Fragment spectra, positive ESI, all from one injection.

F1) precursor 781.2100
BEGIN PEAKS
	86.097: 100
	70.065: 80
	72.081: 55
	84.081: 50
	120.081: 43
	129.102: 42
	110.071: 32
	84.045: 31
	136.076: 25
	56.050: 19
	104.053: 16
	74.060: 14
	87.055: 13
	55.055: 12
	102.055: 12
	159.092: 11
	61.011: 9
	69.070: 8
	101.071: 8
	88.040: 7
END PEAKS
By mass alone: 159.092 C10H11N2+, 136.076 C8H10NO+, 129.102 C6H13N2O+, 120.081 C8H10N+, 110.071 C5H8N3+, 102.055 C4H8NO2+, 101.071 C4H9N2O+, 88.040 C3H6NO2+, 87.055 C3H7N2O+, 86.097 C5H12N+, 84.081 C5H10N+, 84.045 C4H6NO+, 74.060 C3H8NO+, 72.081 C4H10N+, 70.065 C4H8N+, 69.070 C5H9+, 56.050 C3H6N+, 55.055 C4H7+. Possible markers: 136.076 (tyrosine immonium), 120.081 (phenylalanine immonium), 110.071 (histidine immonium). No formula scored well. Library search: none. Retention time: 5.3 min.

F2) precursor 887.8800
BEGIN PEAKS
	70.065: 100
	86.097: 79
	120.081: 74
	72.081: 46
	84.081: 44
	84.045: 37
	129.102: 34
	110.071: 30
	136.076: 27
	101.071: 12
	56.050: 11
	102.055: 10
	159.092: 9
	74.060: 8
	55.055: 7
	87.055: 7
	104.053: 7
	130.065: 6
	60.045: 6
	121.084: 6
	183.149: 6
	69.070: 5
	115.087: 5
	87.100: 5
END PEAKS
By mass alone: 159.092 C10H11N2+, 136.076 C8H10NO+, 130.065 C9H8N+, 129.102 C6H13N2O+, 120.081 C8H10N+, 115.087 C5H11N2O+, 110.071 C5H8N3+, 102.055 C4H8NO2+, 101.071 C4H9N2O+, 87.055 C3H7N2O+, 86.097 C5H12N+, 84.081 C5H10N+, 84.045 C4H6NO+, 74.060 C3H8NO+, 72.081 C4H10N+, 70.065 C4H8N+, 69.070 C5H9+, 60.045 C2H6NO+, 56.050 C3H6N+, 55.055 C4H7+. Possible markers: 136.076 (tyrosine immonium), 120.081 (phenylalanine immonium), 110.071 (histidine immonium). No formula scored well. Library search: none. Retention time: 5.2 min.

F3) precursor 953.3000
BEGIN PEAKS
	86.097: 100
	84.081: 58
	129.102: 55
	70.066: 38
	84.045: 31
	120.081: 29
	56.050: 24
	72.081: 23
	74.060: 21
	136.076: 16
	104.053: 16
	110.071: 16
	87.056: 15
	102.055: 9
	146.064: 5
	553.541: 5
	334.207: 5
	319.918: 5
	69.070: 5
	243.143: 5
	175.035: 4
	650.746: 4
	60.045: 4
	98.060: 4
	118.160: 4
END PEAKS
By mass alone: 136.076 C8H10NO+, 129.102 C6H13N2O+, 120.081 C8H10N+, 110.071 C5H8N3+, 102.055 C4H8NO2+, 87.056 C3H7N2O+, 86.097 C5H12N+, 84.081 C5H10N+, 84.045 C4H6NO+, 74.060 C3H8NO+, 72.081 C4H10N+, 70.066 C4H8N+, 56.050 C3H6N+. Possible markers: 136.076 (tyrosine immonium), 120.081 (phenylalanine immonium), 110.071 (histidine immonium). No formula scored well. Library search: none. Retention time: 6.6 min.

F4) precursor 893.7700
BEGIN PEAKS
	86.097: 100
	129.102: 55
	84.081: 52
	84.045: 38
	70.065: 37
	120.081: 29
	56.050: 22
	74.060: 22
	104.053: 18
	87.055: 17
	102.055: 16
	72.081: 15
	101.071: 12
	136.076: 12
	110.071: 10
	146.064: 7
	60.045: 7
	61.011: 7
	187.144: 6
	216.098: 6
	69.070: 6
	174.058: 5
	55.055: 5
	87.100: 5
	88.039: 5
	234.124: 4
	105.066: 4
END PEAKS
By mass alone: 136.076 C8H10NO+, 129.102 C6H13N2O+, 120.081 C8H10N+, 110.071 C5H8N3+, 102.055 C4H8NO2+, 101.071 C4H9N2O+, 87.055 C3H7N2O+, 86.097 C5H12N+, 84.081 C5H10N+, 84.045 C4H6NO+, 74.060 C3H8NO+, 72.081 C4H10N+, 70.065 C4H8N+, 69.070 C5H9+, 60.045 C2H6NO+, 56.050 C3H6N+, 55.055 C4H7+. Possible markers: 120.081 (phenylalanine immonium), 86.097 (leucine or isoleucine immonium), 84.081 (lysine or pipecolate immonium). No formula scored well. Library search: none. Retention time: 5.0 min.

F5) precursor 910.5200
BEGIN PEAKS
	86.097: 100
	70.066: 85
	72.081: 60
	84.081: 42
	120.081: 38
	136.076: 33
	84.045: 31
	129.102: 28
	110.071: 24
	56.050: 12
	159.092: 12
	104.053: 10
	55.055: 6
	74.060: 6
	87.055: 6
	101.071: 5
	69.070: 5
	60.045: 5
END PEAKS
By mass alone: 159.092 C10H11N2+, 136.076 C8H10NO+, 129.102 C6H13N2O+, 120.081 C8H10N+, 110.071 C5H8N3+, 101.071 C4H9N2O+, 87.055 C3H7N2O+, 86.097 C5H12N+, 84.081 C5H10N+, 84.045 C4H6NO+, 74.060 C3H8NO+, 72.081 C4H10N+, 70.066 C4H8N+, 56.050 C3H6N+, 55.055 C4H7+. Possible markers: 136.076 (tyrosine immonium), 120.081 (phenylalanine immonium), 110.071 (histidine immonium). No formula scored well. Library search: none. Retention time: 5.5 min.

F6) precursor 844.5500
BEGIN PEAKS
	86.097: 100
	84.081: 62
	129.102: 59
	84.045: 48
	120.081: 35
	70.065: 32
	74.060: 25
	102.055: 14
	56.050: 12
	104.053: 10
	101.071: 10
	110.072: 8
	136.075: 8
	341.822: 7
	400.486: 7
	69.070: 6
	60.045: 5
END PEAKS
By mass alone: 129.102 C6H13N2O+, 120.081 C8H10N+, 102.055 C4H8NO2+, 101.071 C4H9N2O+, 86.097 C5H12N+, 84.081 C5H10N+, 84.045 C4H6NO+, 74.060 C3H8NO+, 70.065 C4H8N+, 69.070 C5H9+, 56.050 C3H6N+. Possible markers: 120.081 (phenylalanine immonium), 86.097 (leucine or isoleucine immonium), 84.081 (lysine or pipecolate immonium). No formula scored well. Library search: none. Retention time: 12.0 min.

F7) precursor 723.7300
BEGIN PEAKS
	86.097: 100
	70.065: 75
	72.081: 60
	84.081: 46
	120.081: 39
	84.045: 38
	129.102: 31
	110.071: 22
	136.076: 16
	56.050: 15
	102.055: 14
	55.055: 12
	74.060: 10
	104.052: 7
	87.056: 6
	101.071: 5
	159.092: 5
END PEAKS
By mass alone: 159.092 C10H11N2+, 136.076 C8H10NO+, 129.102 C6H13N2O+, 120.081 C8H10N+, 110.071 C5H8N3+, 102.055 C4H8NO2+, 101.071 C4H9N2O+, 87.056 C3H7N2O+, 86.097 C5H12N+, 84.081 C5H10N+, 84.045 C4H6NO+, 74.060 C3H8NO+, 72.081 C4H10N+, 70.065 C4H8N+, 56.050 C3H6N+, 55.055 C4H7+. Possible markers: 136.076 (tyrosine immonium), 120.081 (phenylalanine immonium), 110.071 (histidine immonium). No formula scored well. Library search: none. Retention time: 5.1 min.

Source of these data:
Species: Mus musculus
MS platform: Q Exactive
Material: liver
Method: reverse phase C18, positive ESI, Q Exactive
Extract: methanol-water (1:1)
Project: ABX 3D Mouse Plates 1-16
